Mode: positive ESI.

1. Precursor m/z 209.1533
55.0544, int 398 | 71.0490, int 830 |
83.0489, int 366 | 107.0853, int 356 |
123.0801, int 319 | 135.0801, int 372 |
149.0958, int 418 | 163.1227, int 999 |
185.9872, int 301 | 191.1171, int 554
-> Fragments with one fitting formula: 163.1227 C10H15N2+, 149.0958 C10H13O+, 135.0801 C9H11O+, 123.0801 C8H11O+, 107.0853 C8H11+, 83.0489 C5H7O+, 71.0490 C4H7O+, 55.0544 C4H7+. tR 3.3 min.

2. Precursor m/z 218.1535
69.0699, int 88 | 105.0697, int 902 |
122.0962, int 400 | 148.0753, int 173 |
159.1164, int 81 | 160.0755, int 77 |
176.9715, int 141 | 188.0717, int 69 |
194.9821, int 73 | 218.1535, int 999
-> C14H20NO+; most likely C14H19NO as [M+H]+. No structure assigned. tR 3.9 min.
Peak formulas, by exact mass: 69.0699 C5H9+; 105.0697 C8H9+; 122.0962 C8H12N+ (C6H8O lost); 148.0753 C9H10NO+ (C5H10 lost); 159.1164 C12H15+ (C2H5NO lost); 160.0755 C10H10NO+ (C4H10 lost); 218.1535 C14H20NO+ (precursor)

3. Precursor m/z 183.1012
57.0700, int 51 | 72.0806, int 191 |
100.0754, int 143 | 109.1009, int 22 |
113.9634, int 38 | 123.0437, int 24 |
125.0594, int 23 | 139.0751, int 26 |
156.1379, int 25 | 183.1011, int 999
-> Composition C10H15O3+; not identified further. tR 3.8 min.

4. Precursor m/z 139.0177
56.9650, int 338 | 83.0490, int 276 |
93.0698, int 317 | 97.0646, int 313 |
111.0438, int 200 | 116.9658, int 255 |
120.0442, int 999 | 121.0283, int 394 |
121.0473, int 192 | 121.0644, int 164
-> Probably not a sample metabolite as such: calcium adduct ion, CaC4H7N2O+. A better scan would help confirm this. tR 4.1 min.

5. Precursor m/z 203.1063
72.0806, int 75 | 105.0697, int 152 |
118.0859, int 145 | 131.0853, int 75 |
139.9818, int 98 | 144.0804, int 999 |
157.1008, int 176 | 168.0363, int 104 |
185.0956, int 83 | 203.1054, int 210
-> Composition C13H15O2+; not identified further. A better scan would help confirm this. Some main peaks are unassigned, so the spectrum may be mixed. tR 3.4 min.

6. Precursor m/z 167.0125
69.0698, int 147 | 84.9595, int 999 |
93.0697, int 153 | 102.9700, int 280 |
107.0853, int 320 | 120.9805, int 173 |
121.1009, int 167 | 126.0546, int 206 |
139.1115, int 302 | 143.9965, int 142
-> Probably not a sample metabolite as such: calcium adduct ion, CaC5H7N2O2+. tR 4.0 min.

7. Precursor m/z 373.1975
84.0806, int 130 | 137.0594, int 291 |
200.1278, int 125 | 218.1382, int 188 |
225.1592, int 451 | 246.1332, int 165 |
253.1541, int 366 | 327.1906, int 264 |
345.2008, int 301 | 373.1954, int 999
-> C17H29N2O7+; most likely C17H28N2O7 as [M+H]+. No structure assigned. tR 3.7 min.
Peak formulas, by exact mass: 84.0806 C5H10N+; 137.0594 C8H9O2+; 200.1278 C10H18NO3+; 218.1382 C10H20NO4+; 225.1592 C12H21N2O2+; 246.1332 C11H20NO5+; 253.1541 C13H21N2O3+; 327.1906 C16H27N2O5+ (CH2O2 lost); 345.2008 C16H29N2O6+ (CO lost); 373.1954 C17H29N2O7+ (precursor)

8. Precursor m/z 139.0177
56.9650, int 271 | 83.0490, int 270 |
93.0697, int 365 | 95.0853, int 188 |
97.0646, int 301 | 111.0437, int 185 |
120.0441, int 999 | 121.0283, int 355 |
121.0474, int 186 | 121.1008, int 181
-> Probably not a sample metabolite as such: calcium adduct ion, CaC4H7N2O+. A better scan would help confirm this. tR 4.6 min.

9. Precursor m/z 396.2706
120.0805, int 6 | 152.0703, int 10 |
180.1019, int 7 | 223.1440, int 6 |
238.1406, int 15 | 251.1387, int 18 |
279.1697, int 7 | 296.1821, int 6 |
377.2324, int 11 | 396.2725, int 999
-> C20H39NNaO5+; most likely C20H39NO5 as [M+Na]+. No structure assigned. Another ion of the same compound would help confirm this. tR 4.1 min.
Peak formulas, by exact mass: 120.0805 C8H10N+; 152.0703 C8H10NO2+; 180.1019 C10H14NO2+; 238.1406 C11H21NNaO3+; 296.1821 C14H27NNaO4+; 396.2725 C20H39NNaO5+ (precursor)

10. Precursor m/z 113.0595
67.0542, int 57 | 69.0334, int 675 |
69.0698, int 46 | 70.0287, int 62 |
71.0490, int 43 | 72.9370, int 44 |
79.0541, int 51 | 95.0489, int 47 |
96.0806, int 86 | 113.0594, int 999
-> [M+H-H2O]+ of C6H10O3; best candidate, uncertain: (Hydroxyethyl)methacrylate, C=C(C)C(=O)OCCO. tR 3.2 min.
Peak formulas, by exact mass: 67.0542 C5H7+ (CH2O2 lost); 69.0334 C4H5O+ (C2H4O lost); 69.0698 C5H9+ (CO2 lost); 71.0490 C4H7O+ (C2H2O lost); 95.0489 C6H7O+ (H2O lost); 113.0594 C6H9O2+ (precursor)
Chance of each structure for C6H10O3 [M+H-H2O]+: (Hydroxyethyl)methacrylate, C=C(C)C(=O)OCCO 0.66; not listed 0.34

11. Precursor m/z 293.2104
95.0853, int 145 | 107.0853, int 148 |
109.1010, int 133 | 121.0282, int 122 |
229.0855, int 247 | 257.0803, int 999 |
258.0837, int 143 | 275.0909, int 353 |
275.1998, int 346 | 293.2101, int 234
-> Composition C18H29O3+; not identified further. tR 4.3 min.

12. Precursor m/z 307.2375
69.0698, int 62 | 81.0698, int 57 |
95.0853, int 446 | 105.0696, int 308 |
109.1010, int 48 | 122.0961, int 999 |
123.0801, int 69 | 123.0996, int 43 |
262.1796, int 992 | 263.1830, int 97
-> Tentative composition C18H31N2O2+. tR 4.4 min.
Peak formulas, by exact mass: 69.0698 C5H9+; 81.0698 C6H9+; 95.0853 C7H11+; 105.0696 C8H9+; 109.1010 C8H13+; 122.0961 C8H12N+; 123.0801 C8H11O+; 262.1796 C16H24NO2+ (C2H7N lost)

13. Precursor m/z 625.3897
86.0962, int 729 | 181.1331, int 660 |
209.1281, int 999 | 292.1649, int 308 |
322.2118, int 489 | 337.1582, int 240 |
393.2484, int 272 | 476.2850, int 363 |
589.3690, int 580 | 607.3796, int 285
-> C30H53N6O8+; most likely C30H52N6O8 as [M+H]+. No structure assigned. tR 4.6 min.
Peak formulas, by exact mass: 86.0962 C5H12N+; 181.1331 C10H17N2O+; 209.1281 C11H17N2O2+; 292.1649 C15H22N3O3+; 322.2118 C17H28N3O3+; 337.1582 C25H21O+; 476.2850 C24H38N5O5+; 589.3690 C30H49N6O6+ (2 H2O lost); 607.3796 C30H51N6O7+ (H2O lost)

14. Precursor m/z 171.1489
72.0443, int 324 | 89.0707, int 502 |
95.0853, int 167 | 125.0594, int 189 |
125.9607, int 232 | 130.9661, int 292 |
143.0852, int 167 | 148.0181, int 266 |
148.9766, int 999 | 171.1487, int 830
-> Tentative composition C9H19N2O+. tR 3.2 min.

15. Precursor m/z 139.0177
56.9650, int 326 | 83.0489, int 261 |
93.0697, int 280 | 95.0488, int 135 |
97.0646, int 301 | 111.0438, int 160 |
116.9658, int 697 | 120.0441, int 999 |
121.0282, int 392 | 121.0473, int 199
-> No annotation. tR 3.3 min.

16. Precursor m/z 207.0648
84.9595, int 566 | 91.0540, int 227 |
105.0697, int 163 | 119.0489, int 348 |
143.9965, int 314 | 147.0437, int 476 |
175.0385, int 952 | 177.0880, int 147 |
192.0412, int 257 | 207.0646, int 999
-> Mass differences fit CH4O to 175.0385, C2H4O2 to 147.0437. Fragments with one fitting formula: 105.0697 C8H9+, 91.0540 C7H7+. Commonly read as 91.0540 (benzyl or tropylium), though other structures fit. tR 3.4 min.

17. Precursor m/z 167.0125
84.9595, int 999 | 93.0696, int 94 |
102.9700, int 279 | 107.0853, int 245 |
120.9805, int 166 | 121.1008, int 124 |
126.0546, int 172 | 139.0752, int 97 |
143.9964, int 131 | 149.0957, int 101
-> Probably not a sample metabolite as such: calcium adduct ion, CaC5H7N2O2+. tR 3.4 min.

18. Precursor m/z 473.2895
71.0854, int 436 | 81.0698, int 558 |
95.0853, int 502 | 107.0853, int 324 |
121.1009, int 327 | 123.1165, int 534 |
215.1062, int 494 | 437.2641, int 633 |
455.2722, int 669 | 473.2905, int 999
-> Tentative composition C28H41O6+. tR 4.4 min.
Peak formulas, by exact mass: 71.0854 C5H11+; 81.0698 C6H9+; 95.0853 C7H11+; 107.0853 C8H11+; 123.1165 C9H15+; 215.1062 C14H15O2+; 473.2905 C28H41O6+ (precursor)

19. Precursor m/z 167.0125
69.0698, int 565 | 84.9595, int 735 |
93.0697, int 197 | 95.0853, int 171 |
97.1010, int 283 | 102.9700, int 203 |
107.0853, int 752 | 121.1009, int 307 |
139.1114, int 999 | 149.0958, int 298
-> Reads as inorganic or metal-containing ion. A better scan would help confirm this. tR 3.8 min.

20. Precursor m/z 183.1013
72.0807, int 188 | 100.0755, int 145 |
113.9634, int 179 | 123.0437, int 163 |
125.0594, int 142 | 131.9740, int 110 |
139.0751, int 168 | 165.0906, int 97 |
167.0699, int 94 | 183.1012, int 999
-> Composition C10H15O3+; not identified further. tR 4.1 min.
Peak formulas, by exact mass: 123.0437 C7H7O2+ (C3H8O lost); 125.0594 C7H9O2+ (C3H6O lost); 139.0751 C8H11O2+ (C2H4O lost); 165.0906 C10H13O2+ (H2O lost); 167.0699 C9H11O3+ (CH4 lost); 183.1012 C10H15O3+ (precursor)

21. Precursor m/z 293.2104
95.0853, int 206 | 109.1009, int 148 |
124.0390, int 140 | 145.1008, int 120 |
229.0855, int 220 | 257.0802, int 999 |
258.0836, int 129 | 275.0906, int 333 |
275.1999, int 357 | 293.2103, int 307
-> Composition C18H29O3+; not identified further. Some main peaks are unassigned, so the spectrum may be mixed. tR 4.4 min.

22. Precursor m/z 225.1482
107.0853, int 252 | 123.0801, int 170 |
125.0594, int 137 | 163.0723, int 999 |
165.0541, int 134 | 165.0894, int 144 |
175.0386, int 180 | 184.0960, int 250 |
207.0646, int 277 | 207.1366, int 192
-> C13H21O3+; most likely C13H20O3 as [M+H]+. No structure assigned. tR 3.4 min.

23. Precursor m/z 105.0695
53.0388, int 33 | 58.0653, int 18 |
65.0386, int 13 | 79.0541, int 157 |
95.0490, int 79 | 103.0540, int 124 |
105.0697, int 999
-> Composition C8H9+; not identified further. Possibly formed in the source. tR 3.7 min.

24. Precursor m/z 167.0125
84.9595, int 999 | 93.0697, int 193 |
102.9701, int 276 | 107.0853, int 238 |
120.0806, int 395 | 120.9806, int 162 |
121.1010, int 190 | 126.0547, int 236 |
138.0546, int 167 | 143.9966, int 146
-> Probably not a sample metabolite as such: calcium adduct ion, CaC5H7N2O2+. tR 4.2 min.

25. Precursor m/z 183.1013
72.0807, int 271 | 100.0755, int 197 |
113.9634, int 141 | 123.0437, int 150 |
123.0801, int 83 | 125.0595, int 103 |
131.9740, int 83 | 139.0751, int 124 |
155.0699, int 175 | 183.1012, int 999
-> Composition C10H15O3+; not identified further. tR 3.9 min.
Peak formulas, by exact mass: 123.0437 C7H7O2+ (C3H8O lost); 123.0801 C8H11O+ (C2H4O2 lost); 125.0595 C7H9O2+ (C3H6O lost); 139.0751 C8H11O2+ (C2H4O lost); 155.0699 C8H11O3+ (C2H4 lost); 183.1012 C10H15O3+ (precursor)

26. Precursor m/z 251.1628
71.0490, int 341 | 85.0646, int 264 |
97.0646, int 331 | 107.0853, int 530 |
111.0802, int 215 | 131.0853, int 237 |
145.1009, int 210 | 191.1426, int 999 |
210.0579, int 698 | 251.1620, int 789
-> Mass differences fit C2H4O2 to 191.1426. Fragments with one fitting formula: 145.1009 C11H13+, 131.0853 C10H11+, 111.0802 C7H11O+, 107.0853 C8H11+, 97.0646 C6H9O+, 85.0646 C5H9O+, 71.0490 C4H7O+. tR 3.8 min.

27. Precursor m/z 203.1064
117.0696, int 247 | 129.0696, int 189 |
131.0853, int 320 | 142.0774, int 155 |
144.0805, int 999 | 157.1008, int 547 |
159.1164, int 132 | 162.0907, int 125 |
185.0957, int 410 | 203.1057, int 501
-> Composition C13H15O2+; not identified further. tR 3.6 min.
Peak formulas, by exact mass: 117.0696 C9H9+ (C4H6O2 lost); 129.0696 C10H9+ (C3H6O2 lost); 131.0853 C10H11+ (C3H4O2 lost); 142.0774 C11H10+•; 157.1008 C12H13+ (CH2O2 lost); 159.1164 C12H15+ (CO2 lost); 185.0957 C13H13O+ (H2O lost); 203.1057 C13H15O2+ (precursor)

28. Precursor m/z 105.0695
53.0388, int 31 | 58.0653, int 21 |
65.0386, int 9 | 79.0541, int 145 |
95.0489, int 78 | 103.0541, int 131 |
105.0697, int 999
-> Composition C8H9+; not identified further. Possibly formed in the source. tR 4.2 min.

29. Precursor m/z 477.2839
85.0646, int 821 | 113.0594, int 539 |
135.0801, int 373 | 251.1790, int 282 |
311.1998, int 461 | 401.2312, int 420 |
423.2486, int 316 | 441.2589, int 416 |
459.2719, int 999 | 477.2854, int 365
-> C27H41O7+; most likely C27H40O7 as [M+H]+. No structure assigned. tR 4.6 min.
Peak formulas, by exact mass: 85.0646 C5H9O+; 113.0594 C6H9O2+; 135.0801 C9H11O+; 251.1790 C19H23+; 311.1998 C21H27O2+; 401.2312 C24H33O5+ (C3H8O2 lost); 459.2719 C27H39O6+ (H2O lost); 477.2854 C27H41O7+ (precursor)

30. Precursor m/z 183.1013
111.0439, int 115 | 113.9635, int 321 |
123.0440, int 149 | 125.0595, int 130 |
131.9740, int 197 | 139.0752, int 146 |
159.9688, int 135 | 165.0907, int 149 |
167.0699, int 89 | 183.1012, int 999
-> C10H15O3+; most likely C10H14O3 as [M+H]+. No structure assigned. tR 3.3 min.
Peak formulas, by exact mass: 111.0439 C6H7O2+ (C4H8O lost); 123.0440 C7H7O2+ (C3H8O lost); 125.0595 C7H9O2+ (C3H6O lost); 139.0752 C8H11O2+ (C2H4O lost); 165.0907 C10H13O2+ (H2O lost); 167.0699 C9H11O3+ (CH4 lost); 183.1012 C10H15O3+ (precursor)

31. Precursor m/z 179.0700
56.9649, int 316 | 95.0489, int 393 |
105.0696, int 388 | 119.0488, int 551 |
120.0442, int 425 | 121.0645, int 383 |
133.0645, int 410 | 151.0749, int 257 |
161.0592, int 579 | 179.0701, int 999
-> C10H11O3+; most likely C10H10O3 as [M+H]+. No structure assigned. tR 3.5 min.
Peak formulas, by exact mass: 95.0489 C6H7O+ (C4H4O2 lost); 105.0696 C8H9+ (C2H2O3 lost); 119.0488 C8H7O+ (C2H4O2 lost); 121.0645 C8H9O+ (C2H2O2 lost); 133.0645 C9H9O+ (CH2O2 lost); 151.0749 C9H11O2+ (CO lost); 161.0592 C10H9O2+ (H2O lost); 179.0701 C10H11O3+ (precursor)

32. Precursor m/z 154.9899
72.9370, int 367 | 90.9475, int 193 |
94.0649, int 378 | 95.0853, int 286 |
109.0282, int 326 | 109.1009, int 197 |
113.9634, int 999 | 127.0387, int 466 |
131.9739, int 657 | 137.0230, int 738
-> Probably not a sample metabolite as such: iron adduct ion, FeC4H7N2O+. tR 3.2 min.

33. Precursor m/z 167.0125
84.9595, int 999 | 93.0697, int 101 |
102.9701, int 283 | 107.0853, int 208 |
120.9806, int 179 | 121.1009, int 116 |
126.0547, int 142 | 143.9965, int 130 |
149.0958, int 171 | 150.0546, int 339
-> Probably not a sample metabolite as such: calcium adduct ion, CaC5H7N2O2+. tR 3.2 min.

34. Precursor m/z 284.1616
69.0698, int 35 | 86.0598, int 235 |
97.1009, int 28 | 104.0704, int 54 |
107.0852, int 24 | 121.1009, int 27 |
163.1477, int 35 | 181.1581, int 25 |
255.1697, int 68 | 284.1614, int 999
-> Candidate ion formulas, none certain: C11H27NO5P+, score 0.17. Fragments with one fitting formula: 163.1477 C12H19+, 107.0852 C8H11+, 104.0704 C4H10NO2+, 97.1009 C7H13+, 86.0598 C4H8NO+, 69.0698 C5H9+. tR 4.2 min.

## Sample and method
Organism: Alternaria
MS platform: Q Exactive
Preparation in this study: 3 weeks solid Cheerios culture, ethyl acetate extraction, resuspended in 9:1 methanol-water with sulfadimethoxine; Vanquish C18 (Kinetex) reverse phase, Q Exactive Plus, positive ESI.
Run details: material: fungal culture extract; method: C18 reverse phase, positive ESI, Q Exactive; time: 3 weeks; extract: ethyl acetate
Dataset: Chemical and Genetic Fungal Diversity
